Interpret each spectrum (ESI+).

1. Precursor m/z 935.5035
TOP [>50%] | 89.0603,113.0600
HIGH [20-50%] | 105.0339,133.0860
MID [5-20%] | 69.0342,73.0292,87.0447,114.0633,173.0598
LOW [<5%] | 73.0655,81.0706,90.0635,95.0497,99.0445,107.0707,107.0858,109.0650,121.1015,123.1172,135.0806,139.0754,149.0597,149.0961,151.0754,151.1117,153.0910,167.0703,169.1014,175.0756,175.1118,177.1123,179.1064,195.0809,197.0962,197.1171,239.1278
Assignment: Fragments with one fitting formula: 89.0603 C4H9O2+, 87.0447 C4H7O2+, 73.0292 C3H5O2+. Often a marker: 89.0603 (polyethylene glycol unit); isomers are possible. Formula: undetermined. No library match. Retention time: 18.2 min.

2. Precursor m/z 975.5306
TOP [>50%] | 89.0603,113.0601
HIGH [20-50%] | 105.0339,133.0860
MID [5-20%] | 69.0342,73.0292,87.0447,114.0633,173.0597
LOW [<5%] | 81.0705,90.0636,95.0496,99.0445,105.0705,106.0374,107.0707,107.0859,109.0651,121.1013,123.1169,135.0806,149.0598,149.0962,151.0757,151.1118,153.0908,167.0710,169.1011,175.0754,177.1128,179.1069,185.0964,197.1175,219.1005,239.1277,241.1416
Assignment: Fragments with one fitting formula: 89.0603 C4H9O2+, 87.0447 C4H7O2+, 73.0292 C3H5O2+. Often a marker: 89.0603 (polyethylene glycol unit); isomers are possible. Formula: undetermined. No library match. Retention time: 18.2 min.

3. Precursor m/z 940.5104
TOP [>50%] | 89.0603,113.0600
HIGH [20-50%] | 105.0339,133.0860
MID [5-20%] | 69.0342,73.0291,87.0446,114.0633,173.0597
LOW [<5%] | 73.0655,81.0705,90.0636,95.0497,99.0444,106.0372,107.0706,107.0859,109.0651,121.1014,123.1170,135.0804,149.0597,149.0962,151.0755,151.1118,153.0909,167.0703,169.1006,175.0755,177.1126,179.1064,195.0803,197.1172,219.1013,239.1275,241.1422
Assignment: Fragments with one fitting formula: 89.0603 C4H9O2+, 87.0446 C4H7O2+, 73.0291 C3H5O2+. Often a marker: 89.0603 (polyethylene glycol unit); isomers are possible. Formula: undetermined. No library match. Retention time: 18.2 min.

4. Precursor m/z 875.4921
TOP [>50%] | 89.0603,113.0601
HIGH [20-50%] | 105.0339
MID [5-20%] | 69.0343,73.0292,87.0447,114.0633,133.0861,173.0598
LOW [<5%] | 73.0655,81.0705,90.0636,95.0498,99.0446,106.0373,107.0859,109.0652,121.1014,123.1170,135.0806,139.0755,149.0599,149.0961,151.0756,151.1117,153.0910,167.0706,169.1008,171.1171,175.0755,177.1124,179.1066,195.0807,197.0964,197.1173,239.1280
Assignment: Fragments with one fitting formula: 89.0603 C4H9O2+, 87.0447 C4H7O2+, 73.0292 C3H5O2+. Often a marker: 89.0603 (polyethylene glycol unit); isomers are possible. Formula: undetermined. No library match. Retention time: 18.2 min.

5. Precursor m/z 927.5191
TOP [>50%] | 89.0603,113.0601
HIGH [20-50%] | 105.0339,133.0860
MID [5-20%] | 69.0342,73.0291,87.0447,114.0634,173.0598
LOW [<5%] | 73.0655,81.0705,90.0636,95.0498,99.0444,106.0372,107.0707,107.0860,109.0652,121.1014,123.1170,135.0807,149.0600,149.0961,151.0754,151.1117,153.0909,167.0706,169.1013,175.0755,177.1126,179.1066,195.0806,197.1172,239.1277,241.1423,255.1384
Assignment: Fragments with one fitting formula: 89.0603 C4H9O2+, 87.0447 C4H7O2+, 73.0291 C3H5O2+. Often a marker: 89.0603 (polyethylene glycol unit); isomers are possible. Formula: undetermined. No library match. Retention time: 18.2 min.

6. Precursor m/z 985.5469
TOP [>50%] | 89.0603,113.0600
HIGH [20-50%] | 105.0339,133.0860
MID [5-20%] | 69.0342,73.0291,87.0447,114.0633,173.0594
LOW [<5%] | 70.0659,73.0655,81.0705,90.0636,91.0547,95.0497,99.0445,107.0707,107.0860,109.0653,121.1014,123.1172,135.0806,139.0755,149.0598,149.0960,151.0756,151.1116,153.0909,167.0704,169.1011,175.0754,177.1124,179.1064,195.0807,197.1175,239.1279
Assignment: Fragments with one fitting formula: 89.0603 C4H9O2+, 87.0447 C4H7O2+, 73.0291 C3H5O2+. Often a marker: 89.0603 (polyethylene glycol unit); isomers are possible. Formula: undetermined. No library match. Retention time: 18.2 min.

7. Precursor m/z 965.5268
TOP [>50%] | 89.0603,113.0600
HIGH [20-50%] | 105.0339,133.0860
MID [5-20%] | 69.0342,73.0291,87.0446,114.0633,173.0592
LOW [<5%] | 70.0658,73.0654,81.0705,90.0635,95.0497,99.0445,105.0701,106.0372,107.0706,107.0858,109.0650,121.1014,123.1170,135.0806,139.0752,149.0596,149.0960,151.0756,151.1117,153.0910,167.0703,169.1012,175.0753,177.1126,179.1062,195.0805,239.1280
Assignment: Fragments with one fitting formula: 89.0603 C4H9O2+, 87.0446 C4H7O2+, 73.0291 C3H5O2+. Often a marker: 89.0603 (polyethylene glycol unit); isomers are possible. Formula: undetermined. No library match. Retention time: 18.2 min.

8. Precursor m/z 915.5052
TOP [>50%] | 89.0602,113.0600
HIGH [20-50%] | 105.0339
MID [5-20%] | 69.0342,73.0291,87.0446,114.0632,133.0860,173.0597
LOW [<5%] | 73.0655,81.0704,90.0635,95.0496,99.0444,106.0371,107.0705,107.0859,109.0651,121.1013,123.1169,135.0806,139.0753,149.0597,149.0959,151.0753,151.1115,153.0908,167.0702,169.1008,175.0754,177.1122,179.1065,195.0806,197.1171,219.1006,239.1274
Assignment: Fragments with one fitting formula: 89.0602 C4H9O2+, 87.0446 C4H7O2+, 73.0291 C3H5O2+. Often a marker: 89.0602 (polyethylene glycol unit); isomers are possible. Formula: undetermined. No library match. Retention time: 18.2 min.

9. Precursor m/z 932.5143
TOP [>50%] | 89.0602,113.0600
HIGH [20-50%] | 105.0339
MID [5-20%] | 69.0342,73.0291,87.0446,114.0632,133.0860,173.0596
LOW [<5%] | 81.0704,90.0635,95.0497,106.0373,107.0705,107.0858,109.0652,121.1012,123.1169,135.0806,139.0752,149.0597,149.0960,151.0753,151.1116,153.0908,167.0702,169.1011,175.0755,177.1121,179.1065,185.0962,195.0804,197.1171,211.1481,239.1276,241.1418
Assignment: Fragments with one fitting formula: 89.0602 C4H9O2+, 87.0446 C4H7O2+, 73.0291 C3H5O2+. Often a marker: 89.0602 (polyethylene glycol unit); isomers are possible. Formula: undetermined. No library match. Retention time: 18.2 min.

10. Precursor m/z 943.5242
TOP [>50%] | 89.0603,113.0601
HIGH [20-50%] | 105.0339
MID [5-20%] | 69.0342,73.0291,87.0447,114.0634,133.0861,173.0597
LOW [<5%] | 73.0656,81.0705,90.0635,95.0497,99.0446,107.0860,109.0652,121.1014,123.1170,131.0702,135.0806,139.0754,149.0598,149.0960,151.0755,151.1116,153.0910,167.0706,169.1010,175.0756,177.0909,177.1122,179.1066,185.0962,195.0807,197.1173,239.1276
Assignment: Fragments with one fitting formula: 89.0603 C4H9O2+, 87.0447 C4H7O2+, 73.0291 C3H5O2+. Often a marker: 89.0603 (polyethylene glycol unit); isomers are possible. Formula: undetermined. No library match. Retention time: 18.2 min.

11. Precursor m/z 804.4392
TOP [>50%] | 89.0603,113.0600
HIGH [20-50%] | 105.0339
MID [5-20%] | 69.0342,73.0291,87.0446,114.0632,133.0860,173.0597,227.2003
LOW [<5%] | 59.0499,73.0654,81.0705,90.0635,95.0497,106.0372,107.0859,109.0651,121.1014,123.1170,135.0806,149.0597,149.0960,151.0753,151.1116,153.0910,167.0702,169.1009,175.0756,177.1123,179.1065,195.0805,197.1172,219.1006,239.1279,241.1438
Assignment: Fragments with one fitting formula: 89.0603 C4H9O2+, 87.0446 C4H7O2+, 73.0291 C3H5O2+. Often a marker: 89.0603 (polyethylene glycol unit); isomers are possible. Formula: undetermined. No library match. Retention time: 18.3 min.

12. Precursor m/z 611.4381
TOP [>50%] | 113.0601 [C6H9O2+]
HIGH [20-50%] | 89.0603 [C4H9O2+],105.0339 [C7H5O+],227.2005 [C14H27O2+]
MID [5-20%] | 59.0500 [C3H7O+],69.0343 [C4H5O+],73.0292 [C3H5O2+],87.0447 [C4H7O2+],91.0583,103.0758 [C5H11O2+],114.0634,133.0861,173.0597,175.0755 [C11H11O2+],228.2039
LOW [<5%] | 73.0475,81.0705,90.0636,106.0373,106.0523,109.0651,121.1015,123.1172,149.0598,151.0756,151.1117,153.0910,167.0703,169.1013,179.1067,197.1173,239.0920,239.1266,241.1437,285.0098,299.0613
Assignment: Ion formula probably C31H63O11+. Retention time: 18.3 min.

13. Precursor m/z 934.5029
TOP [>50%] | 89.0603 [C4H9O2+],113.0601 [C6H9O2+]
HIGH [20-50%] | 105.0339 [C7H5O+]
MID [5-20%] | 69.0343 [C4H5O+],73.0292 [C3H5O2+],87.0447 [C4H7O2+],114.0633,133.0861,173.0598
LOW [<5%] | 81.0706,90.0636,95.0497,105.0703,106.0373,107.0707,107.0859,109.0651,121.1014,123.1171,135.0806,139.0755,149.0599,149.0961,151.0752,151.1117,153.0908,167.0703,169.1010,175.0757 [C11H11O2+],177.1123,179.1066,185.0959,195.0806,211.1481,219.1004,239.1277
Assignment: Ion formula probably C45H76NO19+. Retention time: 18.3 min.

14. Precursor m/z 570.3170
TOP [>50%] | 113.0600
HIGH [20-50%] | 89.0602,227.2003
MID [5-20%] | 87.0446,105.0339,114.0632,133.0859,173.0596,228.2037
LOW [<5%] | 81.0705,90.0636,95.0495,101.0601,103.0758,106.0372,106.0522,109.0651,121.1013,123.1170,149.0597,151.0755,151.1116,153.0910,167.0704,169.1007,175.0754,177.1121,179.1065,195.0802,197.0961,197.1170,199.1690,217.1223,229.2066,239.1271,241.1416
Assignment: Fragments with one fitting formula: 89.0602 C4H9O2+, 87.0446 C4H7O2+. Often a marker: 89.0602 (polyethylene glycol unit); isomers are possible. Formula: undetermined. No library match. Retention time: 18.3 min.

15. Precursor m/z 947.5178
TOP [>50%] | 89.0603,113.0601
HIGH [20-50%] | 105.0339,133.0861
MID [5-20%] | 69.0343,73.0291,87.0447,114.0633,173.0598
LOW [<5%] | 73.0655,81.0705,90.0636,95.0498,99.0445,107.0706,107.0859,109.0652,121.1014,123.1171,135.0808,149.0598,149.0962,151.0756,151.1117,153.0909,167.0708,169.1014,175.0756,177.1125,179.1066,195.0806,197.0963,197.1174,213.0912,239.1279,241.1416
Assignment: Fragments with one fitting formula: 89.0603 C4H9O2+, 87.0447 C4H7O2+, 73.0291 C3H5O2+. Often a marker: 89.0603 (polyethylene glycol unit); isomers are possible. Formula: undetermined. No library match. Retention time: 18.3 min.

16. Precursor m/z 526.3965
TOP [>50%] | 89.0603 [C4H9O2+],113.0601 [C6H9O2+]
HIGH [20-50%] | 105.0339 [C7H5O+],227.2005 [C14H27O2+]
MID [5-20%] | 59.0500 [C3H7O+],69.0343 [C4H5O+],73.0292 [C3H5O2+],87.0447 [C4H7O2+],114.0633,133.0861,173.0596,175.0756 [C11H11O2+],228.2039
LOW [<5%] | 57.0707,70.0659,71.0863,73.0656,81.0705,83.0862,85.1018,90.0635,101.0602,103.0758,106.0373,106.0523,109.1016,121.0651,121.1015,123.1171,151.1117,167.0705 [C9H11O3+],169.1010,177.1122,179.1067,195.0807,199.1692 [C12H23O2+]
Assignment: Ion C26H56NO9+, likely [M+NH4]+ of C26H52O9; structure open. Retention time: 18.3 min.
Candidates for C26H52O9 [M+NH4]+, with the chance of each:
- CCCCCCCCCCCC(=O)OCCOCCOCCOCCOCCOCCOCCO: 0.12
- not listed: 0.88

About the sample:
Species: Theonella swinhoei
Mass spectrometer: Q Exactive
Strain: yellow chemotype
Study: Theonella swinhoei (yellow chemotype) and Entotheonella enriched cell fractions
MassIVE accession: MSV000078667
